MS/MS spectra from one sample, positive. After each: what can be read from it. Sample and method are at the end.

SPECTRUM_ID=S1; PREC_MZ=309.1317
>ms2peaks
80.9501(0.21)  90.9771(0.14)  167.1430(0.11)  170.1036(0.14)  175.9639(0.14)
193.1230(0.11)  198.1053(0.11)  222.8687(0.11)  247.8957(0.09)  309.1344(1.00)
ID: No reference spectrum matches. Formula: undetermined. Fragments with one fitting formula: 170.1036 C6H12N5O+, 167.1430 C11H19O+. It comes off at 856 s.

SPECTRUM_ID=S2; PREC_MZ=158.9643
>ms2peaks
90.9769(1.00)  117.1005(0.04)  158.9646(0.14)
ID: Likely salt cluster ion: C2H2O4Na3+. This scan alone may not settle the call. Confidence 0.95. It comes off at 863 s.

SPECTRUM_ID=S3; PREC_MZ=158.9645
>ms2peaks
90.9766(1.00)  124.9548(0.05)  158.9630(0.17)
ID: Likely salt cluster ion: C2H2O4Na3+. This scan alone may not settle the call. Confidence 0.95. It comes off at 864 s.

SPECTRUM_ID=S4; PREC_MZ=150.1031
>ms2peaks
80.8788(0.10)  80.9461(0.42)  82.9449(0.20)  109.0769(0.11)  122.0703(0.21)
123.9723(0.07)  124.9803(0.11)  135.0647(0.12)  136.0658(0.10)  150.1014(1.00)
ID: Tentative composition C8H12N3+. This scan alone may not settle the call. It comes off at 865 s.

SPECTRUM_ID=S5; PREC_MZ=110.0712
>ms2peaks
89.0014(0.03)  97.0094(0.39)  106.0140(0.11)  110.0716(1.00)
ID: Composition C5H8N3+; not identified further. This scan alone may not settle the call. It comes off at 866 s.

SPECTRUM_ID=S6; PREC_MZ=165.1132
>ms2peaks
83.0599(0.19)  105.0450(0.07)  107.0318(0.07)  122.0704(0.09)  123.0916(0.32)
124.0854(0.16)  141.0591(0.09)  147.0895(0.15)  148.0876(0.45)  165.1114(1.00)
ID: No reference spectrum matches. Ranked ion formulas (unconfirmed): C8H13N4+ (score 0.63, explains 33%). Under C8H13N4+: fragments: 148.0876 C8H10N3+, 123.0916 C7H11N2+, 122.0704 C6H8N3+, 105.0450 C6H5N2+, 83.0599 C4H7N2+. It comes off at 867 s.

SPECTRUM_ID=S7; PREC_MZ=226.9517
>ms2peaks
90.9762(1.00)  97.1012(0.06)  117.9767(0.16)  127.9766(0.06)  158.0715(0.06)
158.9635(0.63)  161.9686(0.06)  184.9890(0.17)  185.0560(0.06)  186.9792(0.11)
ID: Reads as inorganic or metal-containing ion. Confidence 0.80. It comes off at 867 s.

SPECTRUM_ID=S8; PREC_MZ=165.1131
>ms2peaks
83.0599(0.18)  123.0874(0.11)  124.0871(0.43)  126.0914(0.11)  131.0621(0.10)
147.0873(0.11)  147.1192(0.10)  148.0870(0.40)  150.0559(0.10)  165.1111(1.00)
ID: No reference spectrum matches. Ranked ion formulas (unconfirmed): C8H13N4+ (score 0.68, explains 33%). Under C8H13N4+: main product ions: 148.0870 C8H10N3+, 124.0871 C6H10N3+, 83.0599 C4H7N2+. Precursor loses NH3 to 148.0870. It comes off at 868 s.

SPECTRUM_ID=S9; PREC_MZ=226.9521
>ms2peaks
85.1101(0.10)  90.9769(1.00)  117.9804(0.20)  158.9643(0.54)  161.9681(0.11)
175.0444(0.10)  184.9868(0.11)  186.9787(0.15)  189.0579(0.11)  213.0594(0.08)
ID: Reads as inorganic or metal-containing ion. This scan alone may not settle the call. Confidence 0.78. It comes off at 868 s.

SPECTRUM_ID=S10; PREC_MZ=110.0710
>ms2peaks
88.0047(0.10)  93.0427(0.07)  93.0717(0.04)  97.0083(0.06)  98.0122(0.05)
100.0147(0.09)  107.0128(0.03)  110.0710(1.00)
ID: Tentative composition C5H8N3+. It comes off at 870 s.

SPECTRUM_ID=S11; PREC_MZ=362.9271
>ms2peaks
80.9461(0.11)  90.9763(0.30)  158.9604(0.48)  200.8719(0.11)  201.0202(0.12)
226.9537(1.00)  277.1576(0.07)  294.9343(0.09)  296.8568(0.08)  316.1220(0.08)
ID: Reads as inorganic or metal-containing ion. Confidence 0.80. It comes off at 870 s.

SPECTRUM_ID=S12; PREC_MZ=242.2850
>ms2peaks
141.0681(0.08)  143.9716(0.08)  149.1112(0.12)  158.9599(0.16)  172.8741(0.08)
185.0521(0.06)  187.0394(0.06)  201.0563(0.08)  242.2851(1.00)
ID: Tentative composition C16H36N+. It comes off at 871 s.

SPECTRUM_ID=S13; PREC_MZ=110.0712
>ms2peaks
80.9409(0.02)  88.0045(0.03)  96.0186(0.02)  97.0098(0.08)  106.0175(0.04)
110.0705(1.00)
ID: Tentative composition C5H8N3+. It comes off at 871 s.

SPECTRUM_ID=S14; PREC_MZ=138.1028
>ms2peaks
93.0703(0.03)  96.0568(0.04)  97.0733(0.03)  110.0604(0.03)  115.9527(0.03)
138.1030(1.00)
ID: Composition C7H12N3+; not identified further. It comes off at 871 s.

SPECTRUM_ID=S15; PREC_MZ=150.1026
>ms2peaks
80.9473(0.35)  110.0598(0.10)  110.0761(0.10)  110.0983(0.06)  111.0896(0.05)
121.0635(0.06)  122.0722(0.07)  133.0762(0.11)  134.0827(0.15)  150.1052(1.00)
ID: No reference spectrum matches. Formula: undetermined. Precursor loses NH3 to 133.0762, C2H4 to 122.0722. Fragments with one fitting formula: 133.0762 C8H9N2+. It comes off at 871 s.

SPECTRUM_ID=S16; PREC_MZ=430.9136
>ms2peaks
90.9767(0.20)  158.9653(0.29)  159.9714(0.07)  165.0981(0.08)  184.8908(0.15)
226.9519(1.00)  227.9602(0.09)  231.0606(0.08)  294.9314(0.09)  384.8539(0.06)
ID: Reads as inorganic or metal-containing ion. Confidence 0.80. It comes off at 872 s.

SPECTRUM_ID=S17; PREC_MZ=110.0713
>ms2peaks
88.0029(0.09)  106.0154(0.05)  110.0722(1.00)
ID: C5H8N3+; most likely C5H7N3 as [M+H]+. No structure assigned. It comes off at 872 s.

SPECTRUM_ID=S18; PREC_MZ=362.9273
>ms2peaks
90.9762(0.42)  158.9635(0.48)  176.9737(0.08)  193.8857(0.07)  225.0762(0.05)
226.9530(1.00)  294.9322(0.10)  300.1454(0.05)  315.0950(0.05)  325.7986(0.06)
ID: Reads as inorganic or metal-containing ion. Confidence 0.80. It comes off at 872 s.

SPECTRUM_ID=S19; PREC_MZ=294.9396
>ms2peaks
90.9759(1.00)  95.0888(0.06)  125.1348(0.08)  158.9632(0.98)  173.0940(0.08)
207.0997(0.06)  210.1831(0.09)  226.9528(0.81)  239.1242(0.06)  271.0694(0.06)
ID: Reads as inorganic or metal-containing ion. Confidence 0.80. It comes off at 873 s.

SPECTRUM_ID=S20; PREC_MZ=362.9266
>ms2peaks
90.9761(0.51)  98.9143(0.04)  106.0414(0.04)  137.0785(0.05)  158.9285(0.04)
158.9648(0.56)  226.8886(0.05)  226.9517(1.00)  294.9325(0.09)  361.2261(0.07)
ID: Reads as inorganic or metal-containing ion. Confidence 0.80. It comes off at 874 s.

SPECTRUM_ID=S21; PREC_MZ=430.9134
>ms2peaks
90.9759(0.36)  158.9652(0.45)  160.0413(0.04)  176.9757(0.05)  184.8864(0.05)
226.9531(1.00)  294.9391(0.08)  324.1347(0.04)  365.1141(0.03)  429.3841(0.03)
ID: Reads as inorganic or metal-containing ion. Confidence 0.80. It comes off at 874 s.

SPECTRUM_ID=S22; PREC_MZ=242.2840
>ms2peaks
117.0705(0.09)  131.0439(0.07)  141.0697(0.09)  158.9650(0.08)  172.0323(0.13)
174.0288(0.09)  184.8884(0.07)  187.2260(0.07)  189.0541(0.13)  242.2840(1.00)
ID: Tentative composition C16H36N+. This scan alone may not settle the call. It comes off at 874 s.

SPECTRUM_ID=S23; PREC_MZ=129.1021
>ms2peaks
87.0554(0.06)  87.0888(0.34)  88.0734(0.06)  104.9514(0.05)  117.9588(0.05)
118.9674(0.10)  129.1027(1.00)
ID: Composition C6H13N2O+; not identified further. This scan alone may not settle the call. It comes off at 875 s.

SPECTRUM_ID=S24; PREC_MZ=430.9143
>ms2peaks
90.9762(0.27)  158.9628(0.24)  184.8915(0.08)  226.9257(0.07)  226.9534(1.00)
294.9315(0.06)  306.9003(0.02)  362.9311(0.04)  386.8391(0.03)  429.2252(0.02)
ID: Reads as inorganic or metal-containing ion. Confidence 0.80. It comes off at 875 s.

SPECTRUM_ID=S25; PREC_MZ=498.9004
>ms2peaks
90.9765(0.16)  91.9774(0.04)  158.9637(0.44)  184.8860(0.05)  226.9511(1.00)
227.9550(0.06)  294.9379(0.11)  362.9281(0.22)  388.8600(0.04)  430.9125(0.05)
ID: Reads as inorganic or metal-containing ion. Confidence 0.80. It comes off at 876 s.

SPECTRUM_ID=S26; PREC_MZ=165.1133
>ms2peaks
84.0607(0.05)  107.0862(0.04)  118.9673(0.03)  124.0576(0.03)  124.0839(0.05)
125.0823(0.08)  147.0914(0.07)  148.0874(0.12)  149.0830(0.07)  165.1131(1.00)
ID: Composition C8H13N4+; not identified further. This scan alone may not settle the call. It comes off at 877 s.

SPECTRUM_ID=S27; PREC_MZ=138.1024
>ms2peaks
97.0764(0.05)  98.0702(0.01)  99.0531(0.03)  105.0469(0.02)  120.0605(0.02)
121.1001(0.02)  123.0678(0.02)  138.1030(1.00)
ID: Composition C7H12N3+; not identified further. This scan alone may not settle the call. It comes off at 877 s.

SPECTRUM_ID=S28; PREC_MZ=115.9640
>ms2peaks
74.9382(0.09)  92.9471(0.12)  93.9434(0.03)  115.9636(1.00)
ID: Reads as inorganic or metal-containing ion. Confidence 0.80. It comes off at 878 s.

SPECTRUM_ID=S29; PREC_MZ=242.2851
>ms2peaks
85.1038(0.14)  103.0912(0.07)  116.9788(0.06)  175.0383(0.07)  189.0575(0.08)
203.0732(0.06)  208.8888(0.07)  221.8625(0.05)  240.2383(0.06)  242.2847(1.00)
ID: Tentative composition C16H36N+. It comes off at 878 s.

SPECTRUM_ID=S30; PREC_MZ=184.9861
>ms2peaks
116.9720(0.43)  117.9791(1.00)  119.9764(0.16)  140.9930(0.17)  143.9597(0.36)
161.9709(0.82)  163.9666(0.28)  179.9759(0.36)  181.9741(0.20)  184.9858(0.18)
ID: Reads as inorganic or metal-containing ion. Confidence 0.80. It comes off at 878 s.

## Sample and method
Sample origin: Citrus sinensis
Instrument: maXis 4G
Preparation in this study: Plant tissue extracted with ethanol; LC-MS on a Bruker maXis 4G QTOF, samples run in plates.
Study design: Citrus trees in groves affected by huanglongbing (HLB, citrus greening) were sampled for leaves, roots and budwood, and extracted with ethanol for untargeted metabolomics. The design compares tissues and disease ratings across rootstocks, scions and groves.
Genotype: rootstock: Sour Orange
Health: Survivor
Material: Roots
Strain: Parson Brown
Hlb disease rating: 2
Dataset: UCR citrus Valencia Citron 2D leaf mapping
